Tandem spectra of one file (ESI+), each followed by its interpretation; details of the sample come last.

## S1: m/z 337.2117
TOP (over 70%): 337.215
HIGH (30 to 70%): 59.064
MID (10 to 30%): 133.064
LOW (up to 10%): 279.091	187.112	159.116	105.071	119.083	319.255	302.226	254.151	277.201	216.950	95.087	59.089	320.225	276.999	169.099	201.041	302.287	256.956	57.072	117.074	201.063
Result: Low-mass fragments fit 159.116 C12H15+, 105.071 C8H9+. No formula scored well. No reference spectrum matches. It comes off at 1.1 min.

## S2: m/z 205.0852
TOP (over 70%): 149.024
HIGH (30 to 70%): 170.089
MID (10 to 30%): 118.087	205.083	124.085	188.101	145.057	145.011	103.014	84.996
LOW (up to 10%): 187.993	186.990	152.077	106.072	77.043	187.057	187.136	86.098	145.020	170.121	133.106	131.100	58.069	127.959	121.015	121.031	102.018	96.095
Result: Ion formula probably C12H13O3+. It comes off at 1.1 min.

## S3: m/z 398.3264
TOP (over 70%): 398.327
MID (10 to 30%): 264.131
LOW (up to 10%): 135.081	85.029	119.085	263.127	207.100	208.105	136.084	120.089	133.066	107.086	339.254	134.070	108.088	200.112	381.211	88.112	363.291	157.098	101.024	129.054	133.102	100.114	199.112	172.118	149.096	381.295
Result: Ion formula probably C23H44NO4+. It comes off at 1.1 min.

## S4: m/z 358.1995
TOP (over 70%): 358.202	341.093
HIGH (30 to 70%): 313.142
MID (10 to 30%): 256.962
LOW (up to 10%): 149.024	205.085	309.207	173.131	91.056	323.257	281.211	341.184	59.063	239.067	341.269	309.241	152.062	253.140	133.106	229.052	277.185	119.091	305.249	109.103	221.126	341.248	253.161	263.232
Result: Ion formula probably C21H28NO4+. This spectrum alone may not be enough to confirm it. It comes off at 1.1 min.

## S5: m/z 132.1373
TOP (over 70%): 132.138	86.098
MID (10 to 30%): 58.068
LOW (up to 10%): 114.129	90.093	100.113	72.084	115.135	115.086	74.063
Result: Ion formula probably C7H18NO+. A better scan would help confirm this. It comes off at 1.1 min.

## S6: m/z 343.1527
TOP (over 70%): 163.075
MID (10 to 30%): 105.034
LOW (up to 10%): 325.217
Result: [M+H]+ of C20H22O5; best candidate, uncertain: Di(propylene glycol) dibenzoate, CC(COCC(C)OC(=O)c1ccccc1)OC(=O)c1ccccc1. It comes off at 0.9 min.
Peak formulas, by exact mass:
  105.034: C7H5O+
  163.075: C10H11O2+
Candidates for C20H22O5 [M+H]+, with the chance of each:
  Di(propylene glycol) dibenzoate, CC(COCC(C)OC(=O)c1ccccc1)OC(=O)c1ccccc1 69%
  2-(2-benzoyloxypropoxy)propyl benzoate, CC(COC(=O)c1ccccc1)OCC(C)OC(=O)c1ccccc1 9%
  3-(3-benzoyloxypropoxy)propyl benzoate, O=C(OCCCOCCCOC(=O)c1ccccc1)c1ccccc1 8%
  2-(1-benzoyloxypropan-2-yloxy)propyl benzoate, CC(COC(=O)c1ccccc1)OC(C)COC(=O)c1ccccc1 8%
  other 6%

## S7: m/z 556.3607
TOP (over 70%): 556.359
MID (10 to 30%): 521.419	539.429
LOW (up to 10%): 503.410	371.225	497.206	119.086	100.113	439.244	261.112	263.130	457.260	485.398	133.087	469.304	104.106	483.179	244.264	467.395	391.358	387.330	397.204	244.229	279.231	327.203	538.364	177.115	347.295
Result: Low-mass fragments fit 133.087 C6H13O3+, 119.086 C9H11+, 100.113 C6H14N+. No formula scored well. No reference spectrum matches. It comes off at 1.0 min.

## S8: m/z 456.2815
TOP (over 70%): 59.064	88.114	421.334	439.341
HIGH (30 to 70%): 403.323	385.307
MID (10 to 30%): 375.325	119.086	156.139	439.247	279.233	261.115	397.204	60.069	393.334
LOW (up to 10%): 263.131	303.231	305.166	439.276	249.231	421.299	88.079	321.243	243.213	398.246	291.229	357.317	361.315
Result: Low-mass fragments fit 156.139 C9H18NO+, 119.086 C9H11+. No formula scored well. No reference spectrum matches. It comes off at 0.9 min.

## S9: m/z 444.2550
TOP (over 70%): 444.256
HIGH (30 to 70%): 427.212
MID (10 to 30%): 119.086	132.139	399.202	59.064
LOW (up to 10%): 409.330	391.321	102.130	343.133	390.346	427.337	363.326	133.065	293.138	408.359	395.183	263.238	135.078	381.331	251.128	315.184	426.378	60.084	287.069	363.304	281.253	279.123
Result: Low-mass fragments fit 132.139 C7H18NO+, 119.086 C9H11+. No formula scored well. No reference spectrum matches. It comes off at 1.0 min.

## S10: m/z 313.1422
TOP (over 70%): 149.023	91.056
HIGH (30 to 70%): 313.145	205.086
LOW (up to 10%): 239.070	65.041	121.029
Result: Likely Benzyl butyl phthalate, CCCCOC(=O)c1ccccc1C(=O)OCc1ccccc1 or a close isomer (C19H20O4, [M+H]+). Class: Benzene and substituted derivatives. It comes off at 1.1 min.
Peak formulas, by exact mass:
  149.023: C8H5O3+
  205.086: C12H13O3+
  239.070: C15H11O3+ (loss of C4H10O)
  313.145: precursor
Candidates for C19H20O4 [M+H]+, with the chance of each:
  Benzyl butyl phthalate, CCCCOC(=O)c1ccccc1C(=O)OCc1ccccc1 45%
  other 55%

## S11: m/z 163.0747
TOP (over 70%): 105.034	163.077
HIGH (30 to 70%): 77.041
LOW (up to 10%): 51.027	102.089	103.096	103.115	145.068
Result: Ion formula probably C10H11O2+. This spectrum alone may not be enough to confirm it. It comes off at 0.9 min.
Peak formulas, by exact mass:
  105.034: C7H5O+ (loss of C3H6O)
  163.077: precursor
Candidates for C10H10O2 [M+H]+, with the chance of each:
  Allyl benzoate, C=CCOC(=O)c1ccccc1 23%
  Benzoylacetone, CC(=O)CC(=O)c1ccccc1 5%
  cyclopropyl benzoate, O=C(OC1CC1)c1ccccc1 3%
  other 69%

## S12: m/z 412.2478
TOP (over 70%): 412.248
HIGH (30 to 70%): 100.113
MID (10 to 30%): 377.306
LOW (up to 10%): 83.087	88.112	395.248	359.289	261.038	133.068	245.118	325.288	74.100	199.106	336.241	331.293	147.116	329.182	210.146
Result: Low-mass fragments fit 100.113 C6H14N+, 88.112 C5H14N+. Candidate ion formulas, none certain: C25H34NO4+ (43% of fragment height). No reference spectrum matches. It comes off at 1.0 min.

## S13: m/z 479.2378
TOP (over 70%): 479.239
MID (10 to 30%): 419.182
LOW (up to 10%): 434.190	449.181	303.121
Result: Ion formula probably C27H36NaO6+. A better scan would help confirm this. It comes off at 1.0 min.
Peak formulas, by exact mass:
  419.182: C24H28NaO5+ (loss of C3H8O)
  479.239: precursor
Candidates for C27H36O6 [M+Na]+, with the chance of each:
  CC(C)OC(O)C(=O)C1CC2=CC(=O)CCC2(C)C2=CCC3(C)C(CCC34CCC(=O)O4)C21 9%
  CCCOC(O)C(=O)C1CC2=CC(=O)CCC2(C)C2=CCC3(C)C(CCC34CCC(=O)O4)C21 3%
  other 88%

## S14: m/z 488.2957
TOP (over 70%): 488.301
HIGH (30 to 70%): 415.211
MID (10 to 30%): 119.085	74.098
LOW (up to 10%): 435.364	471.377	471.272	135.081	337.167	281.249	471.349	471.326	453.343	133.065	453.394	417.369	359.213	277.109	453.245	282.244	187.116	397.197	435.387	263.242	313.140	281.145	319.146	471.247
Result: Neutral losses: NH3 to 471.272. Low-mass fragments fit 135.081 C9H11O+, 119.085 C9H11+. No formula scored well. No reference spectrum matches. It comes off at 1.1 min.

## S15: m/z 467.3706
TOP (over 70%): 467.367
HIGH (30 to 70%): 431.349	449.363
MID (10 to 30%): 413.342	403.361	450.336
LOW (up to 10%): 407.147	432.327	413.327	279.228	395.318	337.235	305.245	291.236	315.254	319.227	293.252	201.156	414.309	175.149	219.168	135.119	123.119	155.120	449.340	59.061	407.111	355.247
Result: Neutral losses: H2O to 449.363, 2 H2O to 431.349, 3 H2O to 413.342. No formula scored well. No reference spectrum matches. It comes off at 1.1 min.

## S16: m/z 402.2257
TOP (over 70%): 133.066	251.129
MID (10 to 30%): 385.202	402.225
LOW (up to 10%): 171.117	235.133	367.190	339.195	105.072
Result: Ion formula probably C23H32NO5+. It comes off at 0.9 min.
Peak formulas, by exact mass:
  133.066: C9H9O+
  171.117: C13H15+
  235.133: C14H19O3+
  251.129: C14H19O4+
  385.202: C23H29O5+ (loss of NH3)
  402.225: precursor

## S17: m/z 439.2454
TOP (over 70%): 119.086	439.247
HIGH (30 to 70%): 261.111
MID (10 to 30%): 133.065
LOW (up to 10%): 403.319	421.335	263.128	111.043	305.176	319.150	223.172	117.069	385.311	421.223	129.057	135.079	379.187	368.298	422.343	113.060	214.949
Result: Ion formula probably C27H35O5+. It comes off at 1.0 min.
Peak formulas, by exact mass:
  111.043: C6H7O2+
  119.086: C9H11+
  133.065: C9H9O+
  261.111: C15H17O4+
  263.128: C15H19O4+
  305.176: C18H25O4+
  439.247: precursor

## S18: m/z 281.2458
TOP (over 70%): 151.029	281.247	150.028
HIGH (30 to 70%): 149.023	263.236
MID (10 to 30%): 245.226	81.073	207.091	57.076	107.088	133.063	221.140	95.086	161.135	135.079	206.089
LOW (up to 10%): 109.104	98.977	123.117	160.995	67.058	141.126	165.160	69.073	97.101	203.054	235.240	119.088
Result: The ion is C18H33O2+. A better scan would help confirm this. Some main peaks are unassigned, so the spectrum may be mixed. It comes off at 1.0 min.

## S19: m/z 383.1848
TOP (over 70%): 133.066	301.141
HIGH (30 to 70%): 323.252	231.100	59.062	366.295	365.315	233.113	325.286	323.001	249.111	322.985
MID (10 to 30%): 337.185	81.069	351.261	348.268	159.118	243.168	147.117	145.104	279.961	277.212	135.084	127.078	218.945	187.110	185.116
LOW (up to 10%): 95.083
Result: Ion formula probably C23H27O5+. It comes off at 1.0 min.

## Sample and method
Run type: pooled QC
Data set: Metabolomics Workbench ST000819 - GNPS - Looking for changes in lipid levels with knock out of ACADM (shACADM) (part II)
